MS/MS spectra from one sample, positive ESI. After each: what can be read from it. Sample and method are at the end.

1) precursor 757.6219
- other peaks, <15%: 552.5094, 574.4901, 614.5245 [C36H73NO4P+], 615.5267, 616.5302, 698.4829
- main peaks, >15%: 184.0726 [C5H15NO4P+], 757.6237 [C43H86N2O6P+ (precursor)]
Probably SM 38:2;O2, C43H85N2O6P, as [M+H]+. (p = 0.80). tR 6.7 min.

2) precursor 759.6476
- other peaks, <15%: 185.0760, 758.1420
- main peaks, >15%: 184.0730 [C5H15NO4P+]
Ion formula probably C43H88N2O6P+. A better scan would help confirm this. (p = 0.50). tR 6.8 min.

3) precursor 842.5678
- other peaks, <15%: 164.0052, 184.0724, 185.0756, 186.0769, 639.5350, 657.5854, 659.5558, 679.5679, 701.5500, 719.5577, 725.5317, 739.4622 [C42H69NaO7P+], 763.5304, 782.4990, 782.6234, 783.5413, 784.5879, 799.5298 [C45H77NaO8P+], 824.5956
- main peaks, >15%: 842.5725 [C47H82NNaO8P+ (precursor)]
Ion formula probably C47H82NNaO8P+. Another ion of the same compound would help confirm this. (p = 0.77). tR 7.2 min.

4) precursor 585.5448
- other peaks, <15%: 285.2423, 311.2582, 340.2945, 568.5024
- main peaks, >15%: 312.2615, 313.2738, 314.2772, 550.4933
Tentative formulas, best first: C36H73O5+ (64% of fragment height). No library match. tR 7.5 min.

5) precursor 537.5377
- main peaks, >15%: 281.2939 [C18H37N2+], 282.2790 [C18H36NO+], 299.3043 [C18H39N2O+], 537.5355 [C34H69N2O2+ (precursor)]
Likely N-[2-(hexadecanoylamino)ethyl]hexadecanamide, CCCCCCCCCCCCCCCC(=O)NCCNC(=O)CCCCCCCCCCCCCCC or a close isomer (C34H68N2O2, [M+H]+). Likely class: Fatty Acyls. (p = 0.72). tR 7.5 min.
Structure candidates for C34H68N2O2 [M+H]+, most likely first: N-[2-(hexadecanoylamino)ethyl]hexadecanamide, CCCCCCCCCCCCCCCC(=O)NCCNC(=O)CCCCCCCCCCCCCCC 72%; 2-hexyl-N-[2-(2-hexyldecanoylamino)ethyl]decanamide, CCCCCCCCC(CCCCCC)C(=O)NCCNC(=O)C(CCCCCC)CCCCCCCC 4%; other 24%

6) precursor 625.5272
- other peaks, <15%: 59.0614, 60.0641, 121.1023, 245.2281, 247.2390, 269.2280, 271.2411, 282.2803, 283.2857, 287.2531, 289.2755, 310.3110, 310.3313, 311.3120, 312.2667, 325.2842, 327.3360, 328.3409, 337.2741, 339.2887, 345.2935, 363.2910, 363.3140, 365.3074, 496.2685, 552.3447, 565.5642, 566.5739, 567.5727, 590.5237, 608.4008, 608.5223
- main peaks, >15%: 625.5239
Fragments with one fitting formula: 121.1023 C9H13+, 59.0614 C2H7N2+. No formula scored well. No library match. tR 7.7 min.

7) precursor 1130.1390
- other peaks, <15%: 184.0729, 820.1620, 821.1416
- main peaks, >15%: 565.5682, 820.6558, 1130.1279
Ion formula probably C72H145N4O4+. Another ion of the same compound would help confirm this. Much of the strong signal is not assigned to this ion. tR 7.8 min.

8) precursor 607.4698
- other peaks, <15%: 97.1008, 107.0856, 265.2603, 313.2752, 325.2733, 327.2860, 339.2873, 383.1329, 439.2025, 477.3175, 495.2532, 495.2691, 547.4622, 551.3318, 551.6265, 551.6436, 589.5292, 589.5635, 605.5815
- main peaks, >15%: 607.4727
Ion formula C35H68KO5+; adduct and structure open. Another ion of the same compound would help confirm this. tR 7.9 min.

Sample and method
Method: QTOF positive mode
Run type: pooled QC
Dataset: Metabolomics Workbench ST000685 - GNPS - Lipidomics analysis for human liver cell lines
